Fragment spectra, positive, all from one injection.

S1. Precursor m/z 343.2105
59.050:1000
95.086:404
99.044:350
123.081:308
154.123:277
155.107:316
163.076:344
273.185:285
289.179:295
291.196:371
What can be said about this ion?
Tentative composition C18H31O6+. Confidence 0.78. RT 205 s.
Fragment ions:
59.050 = C3H7O+
95.086 = C7H11+
99.044 = C5H7O2+
123.081 = C8H11O+
155.107 = C9H15O2+
163.076 = C10H11O2+
289.179 = C18H25O3+ loss of 3 H2O

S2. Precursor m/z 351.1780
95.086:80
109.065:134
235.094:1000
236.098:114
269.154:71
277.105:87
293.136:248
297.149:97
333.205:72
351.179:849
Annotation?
Ion C17H28NaO6+, likely [M+Na]+ of C17H28O6; structure open. Confidence 0.84. RT 198 s.
Fragment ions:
95.086 = C7H11+
109.065 = C7H9O+
235.094 = C11H16NaO4+
277.105 = C13H18NaO5+ loss of C4H10O
293.136 = C14H22NaO5+ loss of C3H6O
351.179 = precursor

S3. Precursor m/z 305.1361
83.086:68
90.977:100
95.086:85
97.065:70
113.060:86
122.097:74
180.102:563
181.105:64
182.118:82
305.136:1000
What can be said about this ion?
Tentative composition C15H22NaO5+. Another ion of the same compound would help confirm this. RT 217 s.

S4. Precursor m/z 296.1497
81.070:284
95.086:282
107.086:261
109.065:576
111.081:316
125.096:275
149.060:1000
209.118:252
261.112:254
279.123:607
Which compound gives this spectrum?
Ion C15H22NO5+, likely [M+NH4]+ of C15H18O5; structure open. This scan alone may not settle the call. Confidence 0.81. RT 210 s.
Fragment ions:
81.070 = C6H9+
95.086 = C7H11+
107.086 = C8H11+
109.065 = C7H9O+
111.081 = C7H11O+
125.096 = C8H13O+
149.060 = C9H9O2+
209.118 = C12H17O3+ loss of C3H5NO2
261.112 = C15H17O4+ loss of H2O + NH3
279.123 = C15H19O5+ loss of NH3
Ranked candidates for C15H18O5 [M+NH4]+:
CC(CC(=O)CC(C)c1ccc(C(=O)O)cc1)C(=O)O (in silico) (0.10)
not listed (0.90)

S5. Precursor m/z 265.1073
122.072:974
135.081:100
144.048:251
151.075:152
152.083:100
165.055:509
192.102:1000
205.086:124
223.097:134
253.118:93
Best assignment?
The ion is C14H17O5+. This scan alone may not settle the call. RT 202 s.

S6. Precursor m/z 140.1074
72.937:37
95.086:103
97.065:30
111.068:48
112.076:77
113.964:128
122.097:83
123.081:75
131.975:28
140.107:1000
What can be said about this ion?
Tentative composition C8H14NO+. Confidence 0.64. RT 168 s.
Fragment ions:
95.086 = C7H11+ loss of CH3NO
97.065 = C6H9O+ loss of C2H5N
112.076 = C6H10NO+ loss of C2H4
122.097 = C8H12N+ loss of H2O
123.081 = C8H11O+ loss of NH3
140.107 = precursor

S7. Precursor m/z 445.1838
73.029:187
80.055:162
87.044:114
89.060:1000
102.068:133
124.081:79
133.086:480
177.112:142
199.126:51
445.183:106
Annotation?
Ion C22H30NaO8+, likely [M+Na]+ of C22H30O8; structure open. Another ion of the same compound would help confirm this. Confidence 0.88. RT 181 s.
Fragment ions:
73.029 = C3H5O2+
87.044 = C4H7O2+
89.060 = C4H9O2+
133.086 = C6H13O3+
177.112 = C8H17O4+
445.183 = precursor

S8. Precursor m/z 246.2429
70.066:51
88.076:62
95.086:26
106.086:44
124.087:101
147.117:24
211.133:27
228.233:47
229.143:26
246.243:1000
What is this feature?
The ion is C14H32NO2+. Confidence 0.90. RT 227 s.
Fragment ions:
70.066 = C4H8N+
88.076 = C4H10NO+
95.086 = C7H11+
106.086 = C4H12NO2+
228.233 = C14H30NO+ loss of H2O
246.243 = precursor
Ranked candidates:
Myristic acid, CCCCCCCCCCCCCC(=O)O as [M+NH4]+ (0.30)
2-[decyl(2-hydroxyethyl)amino]ethanol, CCCCCCCCCCN(CCO)CCO as [M+H]+ (0.22)
not listed (0.48)

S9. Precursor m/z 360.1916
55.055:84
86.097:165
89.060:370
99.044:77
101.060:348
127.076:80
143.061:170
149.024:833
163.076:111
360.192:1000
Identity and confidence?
Small ions: 143.061 C9H7N2+, 127.076 C7H11O2+, 101.060 C5H9O2+, 99.044 C5H7O2+, 89.060 C4H9O2+, 86.097 C5H12N+, 55.055 C4H7+. Tentative formulas, best first: C19H26N3O4+ 0.23. RT 174 s.

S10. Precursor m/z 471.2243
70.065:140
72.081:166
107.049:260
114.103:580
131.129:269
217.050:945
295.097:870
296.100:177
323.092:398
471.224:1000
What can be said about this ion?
Ion C24H31N4O6+, likely [M+H]+ of C24H30N4O6; structure open. Confidence 0.77. RT 165 s.
Fragment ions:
70.065 = C4H8N+
72.081 = C4H10N+
107.049 = C7H7O+
114.103 = C5H12N3+
131.129 = C5H15N4+
217.050 = C12H9O4+
295.097 = C18H15O4+
323.092 = C19H15O5+
471.224 = precursor

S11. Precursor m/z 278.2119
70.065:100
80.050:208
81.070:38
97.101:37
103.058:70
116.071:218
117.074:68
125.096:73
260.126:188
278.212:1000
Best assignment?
Tentative composition C17H28NO2+. Confidence 0.84. RT 203 s.
Fragment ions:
70.065 = C4H8N+
80.050 = C5H6N+
81.070 = C6H9+
97.101 = C7H13+
116.071 = C5H10NO2+
125.096 = C8H13O+
278.212 = precursor

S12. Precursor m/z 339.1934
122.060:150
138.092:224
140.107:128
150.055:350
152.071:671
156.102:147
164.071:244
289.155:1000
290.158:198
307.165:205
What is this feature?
Tentative composition C20H28NaO3+. The call may need more than this one scan. Some main peaks are unassigned, so the spectrum may be mixed. RT 183 s.

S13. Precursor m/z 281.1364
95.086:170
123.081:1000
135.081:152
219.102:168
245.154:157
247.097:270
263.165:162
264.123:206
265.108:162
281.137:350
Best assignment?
Small ions: 123.081 C8H11O+, 95.086 C7H11+. RT 223 s.

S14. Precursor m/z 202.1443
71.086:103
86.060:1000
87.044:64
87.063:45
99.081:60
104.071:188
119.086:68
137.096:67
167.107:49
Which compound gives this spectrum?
[M+H]+ of C10H19NO3; a weak lead is GABA-C6:0, CCCCCC(=O)NCCCC(=O)O or something close to it. The candidate was generated in silico. Confidence 0.63. RT 177 s.
Fragment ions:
71.086 = C5H11+
86.060 = C4H8NO+
87.044 = C4H7O2+
99.081 = C6H11O+
104.071 = C4H10NO2+ loss of C6H10O
119.086 = C9H11+ loss of CH9NO3
137.096 = C9H13O+ loss of CH7NO2
167.107 = C10H15O2+ loss of H2O + NH3
Ranked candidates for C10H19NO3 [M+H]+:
GABA-C6:0, CCCCCC(=O)NCCCC(=O)O (in silico) (0.63)
4-(3-methylpentanoylamino)butanoic acid, CCC(C)CC(=O)NCCCC(=O)O (0.04)
not listed (0.33)

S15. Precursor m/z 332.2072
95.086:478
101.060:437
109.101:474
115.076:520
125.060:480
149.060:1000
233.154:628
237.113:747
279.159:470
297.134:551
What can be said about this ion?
Tentative composition C16H30NO6+. Confidence 0.62. RT 191 s.
Fragment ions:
95.086 = C7H11+
101.060 = C5H9O2+
109.101 = C8H13+
115.076 = C6H11O2+
125.060 = C7H9O2+
149.060 = C9H9O2+
233.154 = C15H21O2+ loss of CH9NO4
237.113 = C13H17O4+ loss of C3H13NO2
279.159 = C16H23O4+ loss of 2 H2O + NH3

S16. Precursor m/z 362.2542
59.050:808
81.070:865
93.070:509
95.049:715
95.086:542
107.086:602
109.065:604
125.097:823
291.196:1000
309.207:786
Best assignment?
[M+NH4]+ of C18H32O6; a weak lead is delta14-9-PhytoF, CCC(O)C=CC(O)C1CC(O)C(CCCCCCCC(=O)O)O1 or something close to it. Confidence 0.56. RT 191 s.
Fragment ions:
59.050 = C3H7O+
81.070 = C6H9+
93.070 = C7H9+
95.049 = C6H7O+
95.086 = C7H11+
107.086 = C8H11+
109.065 = C7H9O+
125.097 = C8H13O+
291.196 = C18H27O3+ loss of H9NO3
309.207 = C18H29O4+ loss of 2 H2O + NH3
Ranked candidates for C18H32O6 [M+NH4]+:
delta14-9-PhytoF, CCC(O)C=CC(O)C1CC(O)C(CCCCCCCC(=O)O)O1 (0.07)
FA 18:2+4O, CCC(O)C1CC(O)C(C=CC(O)CCCCCCCC(=O)O)O1 (0.04)
delta10-13-PhytoF, CCC1OC(C(O)C=CC(O)CCCCCCCC(=O)O)CC1O (0.03)
not listed (0.86)

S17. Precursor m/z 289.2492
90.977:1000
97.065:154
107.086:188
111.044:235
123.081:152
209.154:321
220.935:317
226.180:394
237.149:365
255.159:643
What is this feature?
Small ions: 97.065 C6H9O+. RT 231 s.

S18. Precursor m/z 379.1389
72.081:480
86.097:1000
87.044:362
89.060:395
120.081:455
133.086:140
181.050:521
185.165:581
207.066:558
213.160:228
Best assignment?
Small ions: 133.086 C6H13O3+, 120.081 C8H10N+, 89.060 C4H9O2+, 87.044 C4H7O2+, 86.097 C5H12N+, 72.081 C4H10N+. RT 171 s.

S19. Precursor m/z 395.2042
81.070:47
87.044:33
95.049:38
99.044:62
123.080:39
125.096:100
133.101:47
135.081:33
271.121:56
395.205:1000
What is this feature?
Small ions: 135.081 C9H11O+, 133.101 C10H13+, 125.096 C8H13O+, 123.080 C8H11O+, 99.044 C5H7O2+, 95.049 C6H7O+, 87.044 C4H7O2+, 81.070 C6H9+. RT 180 s.

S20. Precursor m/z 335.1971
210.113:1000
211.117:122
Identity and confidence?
Tentative formulas, best first: C18H27N2O4+ 0.26. RT 203 s.

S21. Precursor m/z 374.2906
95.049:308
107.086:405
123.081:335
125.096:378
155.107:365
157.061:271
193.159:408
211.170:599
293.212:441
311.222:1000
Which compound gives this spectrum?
Ion C20H40NO5+, likely [M+NH4]+ of C20H36O5; structure open. Confidence 0.85. RT 209 s.
Fragment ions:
95.049 = C6H7O+
107.086 = C8H11+
123.081 = C8H11O+
125.096 = C8H13O+
155.107 = C9H15O2+
193.159 = C13H21O+
211.170 = C13H23O2+
293.212 = C18H29O3+ loss of C2H11NO2
311.222 = C18H31O4+ loss of C2H9NO

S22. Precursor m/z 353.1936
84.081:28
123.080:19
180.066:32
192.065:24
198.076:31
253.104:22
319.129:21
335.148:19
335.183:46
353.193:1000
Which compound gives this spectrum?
Losses from the precursor: H2O to 335.183. Small ions: 84.081 C5H10N+. RT 166 s.

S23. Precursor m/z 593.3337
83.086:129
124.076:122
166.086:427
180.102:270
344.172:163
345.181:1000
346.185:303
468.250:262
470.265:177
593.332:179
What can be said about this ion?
[M+H]+ of C33H44N4O6; best candidate, uncertain: Urobilinogen, CCC1=C(C)C(Cc2[nH]c(Cc3[nH]c(CC4NC(=O)C(C)=C4CC)c(C)c3CCC(=O)O)c(CCC(=O)O)c2C)NC1=O. Confidence 0.52. RT 202 s.
Fragment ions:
83.086 = C6H11+
124.076 = C7H10NO+
166.086 = C9H12NO2+
180.102 = C10H14NO2+
345.181 = C19H25N2O4+
468.250 = C26H34N3O5+
470.265 = C26H36N3O5+
593.332 = precursor
Ranked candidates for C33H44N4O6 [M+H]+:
Urobilinogen, CCC1=C(C)C(Cc2[nH]c(Cc3[nH]c(CC4NC(=O)C(C)=C4CC)c(C)c3CCC(=O)O)c(CCC(=O)O)c2C)NC1=O (0.52)
not listed (0.48)

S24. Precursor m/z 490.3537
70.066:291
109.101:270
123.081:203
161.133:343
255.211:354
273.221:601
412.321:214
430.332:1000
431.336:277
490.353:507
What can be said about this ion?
Tentative composition C29H48NO5+. This scan alone may not settle the call. Confidence 0.79. RT 225 s.
Fragment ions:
70.066 = C4H8N+
109.101 = C8H13+
123.081 = C8H11O+
161.133 = C12H17+
255.211 = C19H27+
273.221 = C19H29O+
412.321 = C27H42NO2+ loss of C2H6O3
430.332 = C27H44NO3+ loss of C2H4O2
490.353 = precursor

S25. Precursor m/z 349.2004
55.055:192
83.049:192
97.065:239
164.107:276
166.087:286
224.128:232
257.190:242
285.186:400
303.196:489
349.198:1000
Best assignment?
Tentative composition C18H30NaO5+. The call may need more than this one scan. Confidence 0.66. RT 211 s.
Fragment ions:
55.055 = C4H7+
83.049 = C5H7O+
97.065 = C6H9O+
257.190 = C18H25O+ loss of H5NaO4
349.198 = precursor

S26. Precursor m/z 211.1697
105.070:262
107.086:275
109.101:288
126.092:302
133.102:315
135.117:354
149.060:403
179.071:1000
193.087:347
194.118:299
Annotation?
The ion is C13H23O2+. RT 181 s.

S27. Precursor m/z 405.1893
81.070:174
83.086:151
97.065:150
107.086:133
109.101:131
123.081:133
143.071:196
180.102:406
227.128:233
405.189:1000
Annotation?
Small ions: 143.071 C7H11O3+, 123.081 C8H11O+, 109.101 C8H13+, 107.086 C8H11+, 97.065 C6H9O+, 83.086 C6H11+, 81.070 C6H9+. RT 220 s.

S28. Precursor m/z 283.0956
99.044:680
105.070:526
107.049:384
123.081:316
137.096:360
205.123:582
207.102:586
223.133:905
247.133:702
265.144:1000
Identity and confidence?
Small ions: 137.096 C9H13O+, 123.081 C8H11O+, 107.049 C7H7O+, 105.070 C8H9+, 99.044 C5H7O2+. RT 197 s.

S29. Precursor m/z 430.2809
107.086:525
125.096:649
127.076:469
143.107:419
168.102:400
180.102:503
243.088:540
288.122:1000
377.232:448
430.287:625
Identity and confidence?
Tentative composition C22H40NO7+. Confidence 0.53. RT 229 s.
Fragment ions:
107.086 = C8H11+
125.096 = C8H13O+
127.076 = C7H11O2+
143.107 = C8H15O2+
168.102 = C9H14NO2+
180.102 = C10H14NO2+
288.122 = C13H20O7+•
377.232 = C22H33O5+ loss of 2 H2O + NH3

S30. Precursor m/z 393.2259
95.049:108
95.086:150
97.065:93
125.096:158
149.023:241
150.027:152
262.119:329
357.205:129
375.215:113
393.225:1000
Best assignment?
Tentative composition C20H34NaO6+. Confidence 0.58. RT 223 s.
Fragment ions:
95.049 = C6H7O+
95.086 = C7H11+
97.065 = C6H9O+
125.096 = C8H13O+
149.023 = C8H5O3+
262.119 = C13H19NaO4+•
375.215 = C20H32NaO5+ loss of H2O
393.225 = precursor

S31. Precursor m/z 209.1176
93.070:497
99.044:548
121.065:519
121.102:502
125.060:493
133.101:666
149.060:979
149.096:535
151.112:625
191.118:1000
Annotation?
Ion C12H17O3+, likely [M+H]+ of C12H16O3; structure open. Confidence 0.72. RT 185 s.
Fragment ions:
93.070 = C7H9+
99.044 = C5H7O2+
121.065 = C8H9O+ loss of C4H8O2
121.102 = C9H13+ loss of C3H4O3
125.060 = C7H9O2+ loss of C5H8O
133.101 = C10H13+ loss of C2H4O3
149.060 = C9H9O2+ loss of C3H8O
149.096 = C10H13O+ loss of C2H4O2
151.112 = C10H15O+ loss of C2H2O2

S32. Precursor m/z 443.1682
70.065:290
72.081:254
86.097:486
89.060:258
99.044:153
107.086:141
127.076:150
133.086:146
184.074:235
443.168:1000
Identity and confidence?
Small ions: 133.086 C6H13O3+, 127.076 C7H11O2+, 107.086 C8H11+, 99.044 C5H7O2+, 89.060 C4H9O2+, 86.097 C5H12N+, 72.081 C4H10N+, 70.065 C4H8N+. RT 172 s.

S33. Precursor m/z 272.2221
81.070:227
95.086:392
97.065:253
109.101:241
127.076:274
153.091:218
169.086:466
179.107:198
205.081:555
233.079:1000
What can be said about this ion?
Tentative composition C15H30NO3+. This scan alone may not settle the call. Confidence 0.78. RT 197 s.
Fragment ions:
81.070 = C6H9+
95.086 = C7H11+
97.065 = C6H9O+
109.101 = C8H13+
127.076 = C7H11O2+

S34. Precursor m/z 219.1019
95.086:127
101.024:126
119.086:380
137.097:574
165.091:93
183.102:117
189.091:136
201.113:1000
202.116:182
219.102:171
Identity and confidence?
The ion is C13H15O3+. Confidence 1.00. RT 175 s.
Fragment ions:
95.086 = C7H11+
101.024 = C4H5O3+
119.086 = C9H11+
137.097 = C9H13O+ loss of C4H2O2
165.091 = C10H13O2+ loss of C3H2O
189.091 = C12H13O2+ loss of CH2O
219.102 = precursor

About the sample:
Organism or sample type: Homo sapiens
Mass spectrometer: Q Exactive
Study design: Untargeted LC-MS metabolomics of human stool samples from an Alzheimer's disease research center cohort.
Material: stool
Project: U19 Stanford ADRC Samples
